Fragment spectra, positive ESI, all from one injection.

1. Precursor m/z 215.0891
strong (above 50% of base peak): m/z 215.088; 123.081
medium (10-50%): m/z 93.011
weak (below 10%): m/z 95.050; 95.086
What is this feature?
Tentative formulas, best first: C8H16NaO5+ 0.12. Retention 1.2 min.

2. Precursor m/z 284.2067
strong (above 50% of base peak): m/z 239.149 [C10H23O6+ (loss of C2H7N)]; 89.060 [C4H9O2+]
medium (10-50%): m/z 133.086; 127.039 [C6H7O3+]
weak (below 10%): m/z 266.175; 177.113; 103.039 [C4H7O3+]; 226.145; 97.029; 151.097; 266.143; 267.135; 87.045; 186.113; 266.103; 195.123; 185.044; 235.082; 115.040; 111.044; 134.089
Annotation?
C12H30NO6+; most likely C12H26O6 as [M+NH4]+. No structure assigned. Retention 1.3 min.

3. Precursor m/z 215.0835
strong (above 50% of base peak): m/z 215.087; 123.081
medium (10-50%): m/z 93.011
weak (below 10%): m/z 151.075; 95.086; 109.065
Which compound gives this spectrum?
Tentative formulas, best first: C11H16ClO2+ 0.18. Retention 1.3 min.

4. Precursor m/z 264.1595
strong (above 50% of base peak): m/z 264.160 [precursor]
weak (below 10%): m/z 232.118; 246.112; 111.044 [C6H7O2+]; 196.097 [C10H14NO3+ (loss of C5H8)]; 246.151; 128.071 [C6H10NO2+]; 85.029 [C4H5O2+]; 214.107; 83.050 [C5H7O+]; 169.049; 110.061 [C6H8NO+]; 218.118 [C13H16NO2+ (loss of C2H6O)]; 104.071 [C4H10NO2+]; 127.039 [C6H7O3+]; 129.055 [C6H9O3+]; 204.139 [C13H18NO+ (loss of C2H4O2)]; 126.055 [C6H8NO2+]; 142.086 [C7H12NO2+]; 247.098; 190.086 [C11H12NO2+ (loss of C4H10O)]; 84.045 [C4H6NO+]; 144.066 [C6H10NO3+]; 125.060 [C7H9O2+]; 228.103; 112.076 [C6H10NO+]; 137.024 [C7H5O3+]; 204.102 [C12H14NO2+ (loss of C3H8O)]
Best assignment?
Best ion formula, uncertain: C15H22NO3+. Retention 1.3 min.

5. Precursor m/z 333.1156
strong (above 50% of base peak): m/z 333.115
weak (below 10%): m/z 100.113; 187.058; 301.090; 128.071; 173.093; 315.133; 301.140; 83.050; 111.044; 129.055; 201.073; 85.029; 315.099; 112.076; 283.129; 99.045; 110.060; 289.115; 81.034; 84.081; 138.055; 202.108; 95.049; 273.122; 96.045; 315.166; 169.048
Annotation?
Mass differences fit CH4O to 301.090, C5H8O4 to 201.073, C6H10O4 to 187.058. Small ions: 173.093 C7H13N2O3+, 138.055 C7H8NO2+, 129.055 C6H9O3+, 128.071 C6H10NO2+, 112.076 C6H10NO+, 111.044 C6H7O2+, 110.060 C6H8NO+, 100.113 C6H14N+, 99.045 C5H7O2+, 96.045 C5H6NO+, 95.049 C6H7O+, 85.029 C4H5O2+, 84.081 C5H10N+, 83.050 C5H7O+, 81.034 C5H5O+. Possible markers: 84.081 (lysine or pipecolate immonium). Retention 1.3 min.

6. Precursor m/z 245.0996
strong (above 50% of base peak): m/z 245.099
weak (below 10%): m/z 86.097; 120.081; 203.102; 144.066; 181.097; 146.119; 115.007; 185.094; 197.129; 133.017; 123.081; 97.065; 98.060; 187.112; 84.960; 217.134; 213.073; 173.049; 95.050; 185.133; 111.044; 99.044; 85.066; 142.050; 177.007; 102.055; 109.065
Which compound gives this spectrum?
Mass differences fit CH4O to 213.073. Small ions: 120.081 C8H10N+, 109.065 C7H9O+, 102.055 C4H8NO2+, 98.060 C5H8NO+, 95.050 C6H7O+, 86.097 C5H12N+, 85.066 C5H9O+. Possible markers: 120.081 (phenylalanine immonium), 86.097 (leucine or isoleucine immonium). Retention 1.3 min.

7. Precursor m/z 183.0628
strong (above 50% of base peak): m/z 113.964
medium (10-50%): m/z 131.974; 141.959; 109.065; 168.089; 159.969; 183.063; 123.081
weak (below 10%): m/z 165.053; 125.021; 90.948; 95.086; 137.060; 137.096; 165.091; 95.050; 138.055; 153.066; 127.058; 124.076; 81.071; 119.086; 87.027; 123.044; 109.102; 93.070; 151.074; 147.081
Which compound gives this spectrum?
C7H12NaO4+; most likely C7H12O4 as [M+Na]+. No structure assigned. Some main peaks are unassigned, so the spectrum may be mixed. Retention 1.3 min.

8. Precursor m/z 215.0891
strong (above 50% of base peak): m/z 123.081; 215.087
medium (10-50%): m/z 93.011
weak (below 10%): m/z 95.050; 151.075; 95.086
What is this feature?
Tentative formulas, best first: C8H16NaO5+ 0.13. Retention 1.3 min.

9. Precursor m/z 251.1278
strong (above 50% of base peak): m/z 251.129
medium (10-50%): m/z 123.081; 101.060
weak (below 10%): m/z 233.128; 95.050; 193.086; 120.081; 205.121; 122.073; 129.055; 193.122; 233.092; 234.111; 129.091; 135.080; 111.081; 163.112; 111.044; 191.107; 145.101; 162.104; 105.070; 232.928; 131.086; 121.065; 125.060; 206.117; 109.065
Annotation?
Tentative formulas, best first: C14H19O4+ 0.86. The first would be C14H18O4 as [M+H]+. Assuming C14H19O4+: peaks explained: 193.122 C12H17O2+, 193.086 C11H13O3+, 191.107 C12H15O2+, 163.112 C11H15O+, 145.101 C11H13+, 131.086 C10H11+, 129.091 C7H13O2+, 129.055 C6H9O3+, 125.060 C7H9O2+, 121.065 C8H9O+, 111.081 C7H11O+, 111.044 C6H7O2+, 109.065 C7H9O+, 105.070 C8H9+, 101.060 C5H9O2+, 95.050 C6H7O+. Retention 1.4 min.

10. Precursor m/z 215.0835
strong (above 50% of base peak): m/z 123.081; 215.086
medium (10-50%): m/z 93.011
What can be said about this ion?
Tentative formulas, best first: C11H16ClO2+ 0.18. Retention 1.4 min.

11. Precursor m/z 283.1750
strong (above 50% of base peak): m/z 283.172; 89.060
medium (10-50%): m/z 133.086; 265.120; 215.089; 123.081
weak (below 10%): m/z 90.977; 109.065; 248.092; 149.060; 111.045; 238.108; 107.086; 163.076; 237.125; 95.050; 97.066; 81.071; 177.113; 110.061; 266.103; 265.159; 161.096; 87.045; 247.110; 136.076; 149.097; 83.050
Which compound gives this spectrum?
Tentative formulas, best first: C12H27O7+ 0.70. The first would be C12H26O7 as [M+H]+. Assuming C12H27O7+: fragment formulas: 177.113 C8H17O4+, 149.060 C9H9O2+, 111.045 C6H7O2+, 109.065 C7H9O+, 107.086 C8H11+, 97.066 C6H9O+, 95.050 C6H7O+, 89.060 C4H9O2+, 87.045 C4H7O2+, 83.050 C5H7O+, 81.071 C6H9+. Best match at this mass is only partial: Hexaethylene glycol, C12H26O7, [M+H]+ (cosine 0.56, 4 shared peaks). Retention 1.4 min.

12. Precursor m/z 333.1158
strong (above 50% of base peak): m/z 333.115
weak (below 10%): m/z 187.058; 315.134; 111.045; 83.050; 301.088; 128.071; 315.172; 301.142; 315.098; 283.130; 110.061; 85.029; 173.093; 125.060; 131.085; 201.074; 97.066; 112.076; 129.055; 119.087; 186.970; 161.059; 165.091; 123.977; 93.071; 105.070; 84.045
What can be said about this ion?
Best ion formula, uncertain: C12H22NaO9+. A better scan would help confirm this. Retention 1.4 min.

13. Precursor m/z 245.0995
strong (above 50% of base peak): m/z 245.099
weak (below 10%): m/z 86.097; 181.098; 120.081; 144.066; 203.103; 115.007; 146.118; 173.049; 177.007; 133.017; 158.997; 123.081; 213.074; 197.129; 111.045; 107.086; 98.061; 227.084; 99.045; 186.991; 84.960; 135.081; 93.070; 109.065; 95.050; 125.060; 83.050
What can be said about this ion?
Mass differences fit CH4O to 213.074. Small ions: 120.081 C8H10N+, 109.065 C7H9O+, 107.086 C8H11+, 98.061 C5H8NO+, 95.050 C6H7O+, 93.070 C7H9+, 83.050 C5H7O+. Possible markers: 120.081 (phenylalanine immonium). Retention 1.4 min.

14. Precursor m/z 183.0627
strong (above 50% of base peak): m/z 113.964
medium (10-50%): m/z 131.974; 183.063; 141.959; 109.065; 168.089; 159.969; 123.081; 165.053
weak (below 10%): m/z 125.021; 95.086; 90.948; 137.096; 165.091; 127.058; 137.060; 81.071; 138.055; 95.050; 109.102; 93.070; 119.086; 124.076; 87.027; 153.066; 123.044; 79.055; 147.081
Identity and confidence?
C7H12NaO4+; most likely C7H12O4 as [M+Na]+. No structure assigned. Some main peaks are unassigned, so the spectrum may be mixed. Retention 1.4 min.

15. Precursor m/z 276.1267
strong (above 50% of base peak): m/z 85.029 [C4H5O2+]; 276.126 [precursor]
medium (10-50%): m/z 115.022 [C5H7OS+]; 217.053 [C9H13O4S+ (loss of C3H9N)]
weak (below 10%): m/z 138.055 [C7H8NO2+]; 258.151; 144.102; 123.081; 241.107; 223.097; 87.027
What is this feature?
Best ion formula, uncertain: C12H22NO4S+. Retention 1.5 min.

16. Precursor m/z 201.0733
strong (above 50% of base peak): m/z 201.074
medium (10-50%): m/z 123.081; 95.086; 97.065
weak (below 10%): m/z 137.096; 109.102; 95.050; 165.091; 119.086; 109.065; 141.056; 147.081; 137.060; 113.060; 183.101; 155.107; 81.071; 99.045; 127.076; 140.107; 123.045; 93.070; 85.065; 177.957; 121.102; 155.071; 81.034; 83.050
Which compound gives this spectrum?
Small ions: 85.065 C5H9O+. Retention 1.5 min.

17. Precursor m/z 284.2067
strong (above 50% of base peak): m/z 239.149 [C10H23O6+ (loss of C2H7N)]; 89.060 [C4H9O2+]; 133.086
weak (below 10%): m/z 177.112; 151.096 [C6H15O4+]; 195.123 [C8H19O5+ (loss of C4H11NO)]; 266.176; 226.144; 266.102; 103.039; 87.044
What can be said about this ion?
[M+NH4]+ of C12H26O6; best candidate, uncertain: 3,6,9,12,15-Pentaoxaheptadecan-1-ol, CCOCCOCCOCCOCCOCCO. Retention 1.5 min.
Ranked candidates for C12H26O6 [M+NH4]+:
3,6,9,12,15-Pentaoxaheptadecan-1-ol, CCOCCOCCOCCOCCOCCO: 54%
other: 46%

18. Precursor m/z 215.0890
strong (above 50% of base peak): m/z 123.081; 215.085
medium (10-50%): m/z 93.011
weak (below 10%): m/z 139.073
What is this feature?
Tentative formulas, best first: C8H16NaO5+ 0.23. Retention 1.6 min.

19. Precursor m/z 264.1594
strong (above 50% of base peak): m/z 264.160 [precursor]
weak (below 10%): m/z 246.111; 196.097 [C10H14NO3+ (loss of C5H8)]; 232.117; 169.086 [C9H13O3+ (loss of C6H9N)]; 111.044 [C6H7O2+]; 214.107; 246.150 [C15H20NO2+ (loss of H2O)]; 128.071 [C6H10NO2+]; 127.039 [C6H7O3+]; 169.050; 85.029 [C4H5O2+]; 83.050 [C5H7O+]; 211.097; 110.060 [C6H8NO+]; 218.119 [C13H16NO2+ (loss of C2H6O)]; 204.139 [C13H18NO+ (loss of C2H4O2)]; 202.124 [C13H16NO+ (loss of C2H6O2)]; 90.056 [C3H8NO2+]; 125.060 [C7H9O2+]; 123.081; 84.045 [C4H6NO+]; 142.087 [C7H12NO2+]; 220.134 [C13H18NO2+ (loss of C2H4O)]; 103.039 [C4H7O3+]; 200.092; 104.071 [C4H10NO2+]; 109.065 [C7H9O+]
Annotation?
Best ion formula, uncertain: C15H22NO3+. Retention 1.6 min.

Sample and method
Source given for the study: environmental samples
MS platform: Q Exactive
Run details: extract: PPL solid-phase extraction; material: seawater dissolved organic matter
Dataset: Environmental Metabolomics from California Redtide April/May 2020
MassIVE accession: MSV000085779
